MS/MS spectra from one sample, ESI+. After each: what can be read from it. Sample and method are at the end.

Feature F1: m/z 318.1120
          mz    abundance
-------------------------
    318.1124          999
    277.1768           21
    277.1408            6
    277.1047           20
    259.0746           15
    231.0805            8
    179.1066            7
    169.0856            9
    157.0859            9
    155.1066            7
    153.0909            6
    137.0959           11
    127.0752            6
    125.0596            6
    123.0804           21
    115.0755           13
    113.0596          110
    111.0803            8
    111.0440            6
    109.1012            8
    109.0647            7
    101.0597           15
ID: Ranked ion formulas (unconfirmed): C20H16NO3+ (score 0.47, explains 80%); C12H20N3O5S+ (score 0.10, explains 84%). Fragments with one fitting formula: 115.0755 C6H11O2+, 109.1012 C8H13+. RT 6.1 min.

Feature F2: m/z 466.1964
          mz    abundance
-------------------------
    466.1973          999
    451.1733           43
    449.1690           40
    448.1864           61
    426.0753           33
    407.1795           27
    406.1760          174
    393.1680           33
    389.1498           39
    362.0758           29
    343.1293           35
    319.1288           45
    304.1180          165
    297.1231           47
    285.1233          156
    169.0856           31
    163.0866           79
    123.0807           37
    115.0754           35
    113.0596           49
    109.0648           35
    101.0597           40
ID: Ion formula probably C25H28N3O6+. Confidence 0.85. RT 4.9 min.
Chance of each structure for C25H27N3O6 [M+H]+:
  Uroerythrin, C=CC1=C(C)C(=O)N=C1C=c1[nH]c(=Cc2[nH]c(O)c(C)c2CCC(=O)O)c(CCC(=O)O)c1C (0.14)
  C=CC1=C(C)C(=Cc2[nH]c(C=C3NC(=O)C(C)=C3CCC(=O)O)c(CCC(=O)O)c2C)NC1=O (0.06)
  C=CC1=C(C)C(=O)NC1=Cc1[nH]c(C=C2NC(=O)C(C)=C2CCC(=O)O)c(CCC(=O)O)c1C (0.06)
  C=CC1=C(C)C(C=c2[nH]c(=Cc3[nH]c(O)c(C)c3CCC(=O)O)c(CCC(=O)O)c2C)=NC1=O (0.04)
  not listed (0.70)
Annotated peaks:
  466.1973: C25H28N3O6+ (precursor)
  451.1733: C24H25N3O6+•
  449.1690: C25H25N2O6+
  448.1864: C25H26N3O5+
  406.1760: C23H24N3O4+
  389.1498: C23H21N2O4+
  343.1293: C18H19N2O5+
  319.1288: C16H19N2O5+
  304.1180: C16H18NO5+
  297.1231: C17H17N2O3+
  285.1233: C16H17N2O3+
  169.0856: C9H13O3+
  163.0866: C9H11N2O+
  123.0807: C8H11O+
  115.0754: C6H11O2+
  113.0596: C6H9O2+
  109.0648: C7H9O+
  101.0597: C5H9O2+

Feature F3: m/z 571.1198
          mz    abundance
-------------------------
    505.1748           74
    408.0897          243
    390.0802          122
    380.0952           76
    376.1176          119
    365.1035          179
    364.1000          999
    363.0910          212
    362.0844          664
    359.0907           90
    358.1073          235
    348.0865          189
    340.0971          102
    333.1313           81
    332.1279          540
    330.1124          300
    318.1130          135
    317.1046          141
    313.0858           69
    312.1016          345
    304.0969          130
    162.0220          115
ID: Ranked ion formulas (unconfirmed): C26H23N2O13+ (score 0.13, explains 97%). RT 5.4 min.

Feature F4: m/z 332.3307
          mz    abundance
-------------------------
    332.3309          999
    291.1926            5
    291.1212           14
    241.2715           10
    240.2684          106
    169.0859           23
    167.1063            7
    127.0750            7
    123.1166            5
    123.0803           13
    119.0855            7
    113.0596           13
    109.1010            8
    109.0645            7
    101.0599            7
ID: [M]+ of C23H42N; a weak lead is Benzyl-dimethyl-tetradecylammonium, CCCCCCCCCCCCCC[N+](C)(C)Cc1ccccc1 or something close to it. Likely class: Benzene and substituted derivatives. Confidence 0.56. RT 7.4 min.
Chance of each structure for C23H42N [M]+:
  Benzyl-dimethyl-tetradecylammonium, CCCCCCCCCCCCCC[N+](C)(C)Cc1ccccc1 (0.56)
  not listed (0.44)
Annotated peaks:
  332.3309: C23H42N+ (precursor)
  240.2684: C16H34N+
  123.1166: C9H15+
  119.0855: C9H11+
  109.1010: C8H13+

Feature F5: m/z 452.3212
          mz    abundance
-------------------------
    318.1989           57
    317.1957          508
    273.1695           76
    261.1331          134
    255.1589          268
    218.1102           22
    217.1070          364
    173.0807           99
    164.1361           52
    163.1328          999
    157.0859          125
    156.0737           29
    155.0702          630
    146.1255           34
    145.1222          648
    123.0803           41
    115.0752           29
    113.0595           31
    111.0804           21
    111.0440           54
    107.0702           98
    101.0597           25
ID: [M+NH4]+ of C22H42O8, probably Bis[2-(2-butoxyethoxy)ethyl] hexandioate, CCCCOCCOCCOC(=O)CCCCC(=O)OCCOCCOCCCC. Confidence 0.72. RT 7.4 min.
Chance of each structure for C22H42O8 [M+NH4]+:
  Bis[2-(2-butoxyethoxy)ethyl] hexandioate, CCCCOCCOCCOC(=O)CCCCC(=O)OCCOCCOCCCC (0.72)
  bis[2-[2-(2-methylpropoxy)ethoxy]ethyl] hexanedioate, CC(C)COCCOCCOC(=O)CCCCC(=O)OCCOCCOCC(C)C (0.07)
  bis[2-(2-butoxyethoxy)ethyl] 3-methylpentanedioate, CCCCOCCOCCOC(=O)CC(C)CC(=O)OCCOCCOCCCC (0.03)
  not listed (0.18)
Annotated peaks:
  217.1070: C10H17O5+
  173.0807: C8H13O4+
  163.1328: C8H19O3+
  157.0859: C8H13O3+
  155.0702: C8H11O3+
  145.1222: C8H17O2+
  123.0803: C8H11O+
  111.0440: C6H7O2+
  107.0702: C4H11O3+

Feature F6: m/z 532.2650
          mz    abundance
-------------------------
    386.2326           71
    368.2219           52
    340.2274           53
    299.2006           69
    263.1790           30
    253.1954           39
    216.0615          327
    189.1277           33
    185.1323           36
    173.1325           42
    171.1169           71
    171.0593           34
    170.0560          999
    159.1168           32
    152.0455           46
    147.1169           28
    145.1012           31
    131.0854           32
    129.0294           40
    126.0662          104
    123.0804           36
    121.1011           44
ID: Ranked ion formulas (unconfirmed): C27H38N3O8+ (score 0.12, explains 97%). Fragments with one fitting formula: 171.1169 C13H15+, 126.0662 C5H8N3O+. RT 6.1 min.

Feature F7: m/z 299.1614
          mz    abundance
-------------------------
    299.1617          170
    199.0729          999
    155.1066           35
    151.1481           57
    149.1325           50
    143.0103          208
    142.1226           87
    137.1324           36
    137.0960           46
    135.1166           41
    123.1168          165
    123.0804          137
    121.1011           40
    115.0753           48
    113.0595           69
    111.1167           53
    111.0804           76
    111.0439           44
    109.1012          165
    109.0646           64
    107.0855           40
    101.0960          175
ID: Ion formula probably C17H24NaO3+. Confidence 0.78. RT 7.5 min.
Annotated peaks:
  299.1617: C17H24NaO3+ (precursor)
  199.0729: C11H12NaO2+
  151.1481: C11H19+
  149.1325: C11H17+
  143.0103: C7H4NaO2+
  137.0960: C9H13O+
  135.1166: C10H15+
  123.1168: C9H15+
  123.0804: C8H11O+
  115.0753: C6H11O2+
  113.0595: C6H9O2+
  111.1167: C8H15+
  111.0804: C7H11O+
  111.0439: C6H7O2+
  109.1012: C8H13+
  109.0646: C7H9O+
  107.0855: C8H11+
  101.0960: C6H13O+

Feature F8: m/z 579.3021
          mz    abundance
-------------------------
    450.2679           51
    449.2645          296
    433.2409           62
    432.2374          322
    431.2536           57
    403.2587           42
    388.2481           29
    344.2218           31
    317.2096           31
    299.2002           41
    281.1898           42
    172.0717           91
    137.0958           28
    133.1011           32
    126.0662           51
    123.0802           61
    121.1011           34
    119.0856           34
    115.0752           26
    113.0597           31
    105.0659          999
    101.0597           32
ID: Fragments with one fitting formula: 126.0662 C5H8N3O+, 105.0659 C3H9N2O2+. RT 5.5 min.

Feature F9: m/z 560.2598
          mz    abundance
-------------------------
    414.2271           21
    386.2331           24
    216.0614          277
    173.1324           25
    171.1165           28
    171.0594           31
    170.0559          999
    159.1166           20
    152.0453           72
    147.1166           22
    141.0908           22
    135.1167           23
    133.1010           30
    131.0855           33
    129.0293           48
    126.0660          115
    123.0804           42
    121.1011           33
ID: Ranked ion formulas (unconfirmed): C28H38N3O9+ (score 0.10, explains 96%). Fragments with one fitting formula: 170.0559 C6H8N3O3+, 152.0453 C6H6N3O2+, 126.0660 C5H8N3O+. RT 6.0 min.

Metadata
Organism or sample type: Streptomyces sp.
Acquired on: Q Exactive
Run details: material: culture extract; medium: ISP-2 agar; time: 14 days; extract: methanol; method: C18 reversed phase, positive mode DDA, Q Exactive
Dataset: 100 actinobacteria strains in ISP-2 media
